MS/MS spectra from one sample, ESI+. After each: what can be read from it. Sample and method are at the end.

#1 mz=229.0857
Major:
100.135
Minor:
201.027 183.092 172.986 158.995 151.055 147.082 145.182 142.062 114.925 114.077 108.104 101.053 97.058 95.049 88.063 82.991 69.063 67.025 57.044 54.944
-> No confident match or formula. RT = 11.9 min

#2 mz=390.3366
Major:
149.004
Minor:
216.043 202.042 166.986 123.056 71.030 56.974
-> Best ion formula, uncertain: C25H44NO2+. A better scan would help confirm this. Some main peaks are unassigned, so the spectrum may be mixed. RT = 11.9 min

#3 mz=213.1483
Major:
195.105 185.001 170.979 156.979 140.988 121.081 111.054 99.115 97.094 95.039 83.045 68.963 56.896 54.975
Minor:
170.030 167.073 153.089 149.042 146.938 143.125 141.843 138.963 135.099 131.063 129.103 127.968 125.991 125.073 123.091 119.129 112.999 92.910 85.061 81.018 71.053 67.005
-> Not annotated. RT = 11.9 min

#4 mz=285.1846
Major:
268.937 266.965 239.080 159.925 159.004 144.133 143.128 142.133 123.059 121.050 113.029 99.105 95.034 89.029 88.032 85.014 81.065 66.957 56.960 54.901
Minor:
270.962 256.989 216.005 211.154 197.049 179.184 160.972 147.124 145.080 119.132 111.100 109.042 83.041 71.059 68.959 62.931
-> Unassigned. RT = 11.9 min

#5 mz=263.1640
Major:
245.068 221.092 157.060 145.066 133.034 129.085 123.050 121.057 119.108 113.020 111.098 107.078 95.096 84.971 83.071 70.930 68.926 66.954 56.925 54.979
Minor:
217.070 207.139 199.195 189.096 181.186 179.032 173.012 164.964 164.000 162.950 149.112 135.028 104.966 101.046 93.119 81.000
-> No confident match or formula. RT = 11.9 min

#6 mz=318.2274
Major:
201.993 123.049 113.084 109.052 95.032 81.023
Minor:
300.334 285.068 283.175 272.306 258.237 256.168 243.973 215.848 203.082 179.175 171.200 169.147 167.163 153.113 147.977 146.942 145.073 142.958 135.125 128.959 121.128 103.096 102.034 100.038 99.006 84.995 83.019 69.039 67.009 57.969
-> Unknown. RT = 11.9 min

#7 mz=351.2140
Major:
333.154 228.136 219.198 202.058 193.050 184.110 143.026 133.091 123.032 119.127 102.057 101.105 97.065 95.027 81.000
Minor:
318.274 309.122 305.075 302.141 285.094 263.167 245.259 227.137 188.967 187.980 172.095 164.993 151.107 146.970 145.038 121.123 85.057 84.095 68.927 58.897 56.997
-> No confident match or formula. RT = 11.9 min

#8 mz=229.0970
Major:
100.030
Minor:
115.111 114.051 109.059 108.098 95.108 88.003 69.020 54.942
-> Best ion formula, uncertain: C13H13N2O2+. Estimated probability 0.66. RT = 11.9 min

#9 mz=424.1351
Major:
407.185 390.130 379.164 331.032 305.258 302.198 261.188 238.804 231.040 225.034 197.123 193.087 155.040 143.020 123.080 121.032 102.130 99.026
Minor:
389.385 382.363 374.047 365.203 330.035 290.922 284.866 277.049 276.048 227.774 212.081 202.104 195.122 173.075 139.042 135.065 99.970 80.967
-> Not annotated. RT = 11.9 min

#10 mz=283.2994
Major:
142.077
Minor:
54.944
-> Ranked ion formulas (unconfirmed): C19H39O+ (score 0.61, explains 49%). The first would be C19H38O as [M+H]+. RT = 11.9 min

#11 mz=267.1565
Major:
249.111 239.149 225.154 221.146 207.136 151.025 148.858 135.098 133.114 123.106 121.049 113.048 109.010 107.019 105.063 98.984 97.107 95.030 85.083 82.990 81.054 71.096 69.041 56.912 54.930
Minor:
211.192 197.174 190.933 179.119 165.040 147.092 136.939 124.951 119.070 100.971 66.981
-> No confident match or formula. RT = 11.9 min

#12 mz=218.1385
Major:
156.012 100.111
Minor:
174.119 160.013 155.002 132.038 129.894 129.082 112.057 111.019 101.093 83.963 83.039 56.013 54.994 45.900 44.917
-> Ion formula C10H20NO4+; adduct and structure open. RT = 12.0 min

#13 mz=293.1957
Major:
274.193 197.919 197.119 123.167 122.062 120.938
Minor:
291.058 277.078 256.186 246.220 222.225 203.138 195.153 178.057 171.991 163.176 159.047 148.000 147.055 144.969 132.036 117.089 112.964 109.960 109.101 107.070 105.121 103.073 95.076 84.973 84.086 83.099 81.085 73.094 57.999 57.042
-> No confident match or formula. RT = 12.0 min

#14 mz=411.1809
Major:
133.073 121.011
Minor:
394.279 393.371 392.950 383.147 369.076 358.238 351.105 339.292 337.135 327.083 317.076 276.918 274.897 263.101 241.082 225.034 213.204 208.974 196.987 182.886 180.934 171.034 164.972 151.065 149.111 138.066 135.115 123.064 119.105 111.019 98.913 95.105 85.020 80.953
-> No confident match or formula. RT = 12.0 min

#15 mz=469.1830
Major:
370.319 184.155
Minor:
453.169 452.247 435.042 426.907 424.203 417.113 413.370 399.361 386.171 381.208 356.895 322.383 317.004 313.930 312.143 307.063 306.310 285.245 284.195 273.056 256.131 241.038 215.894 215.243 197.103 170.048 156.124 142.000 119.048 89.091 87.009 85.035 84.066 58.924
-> Best ion formula, uncertain: C24H30NaO8+. Another ion of the same compound would help confirm this. Some main peaks are unassigned, so the spectrum may be mixed. RT = 12.0 min

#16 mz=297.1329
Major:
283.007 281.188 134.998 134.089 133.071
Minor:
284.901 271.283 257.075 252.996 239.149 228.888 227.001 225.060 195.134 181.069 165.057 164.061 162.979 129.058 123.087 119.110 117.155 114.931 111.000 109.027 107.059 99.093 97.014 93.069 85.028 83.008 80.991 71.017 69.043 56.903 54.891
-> Not annotated. RT = 12.0 min

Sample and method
Organism: Homo sapiens
MS platform: Orbitrap Eclipse
Preparation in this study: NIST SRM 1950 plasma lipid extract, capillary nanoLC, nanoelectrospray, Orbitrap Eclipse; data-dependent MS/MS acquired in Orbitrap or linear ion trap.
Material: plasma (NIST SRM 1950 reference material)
Method: MS/MS in quadrupole linear ion trap
Project: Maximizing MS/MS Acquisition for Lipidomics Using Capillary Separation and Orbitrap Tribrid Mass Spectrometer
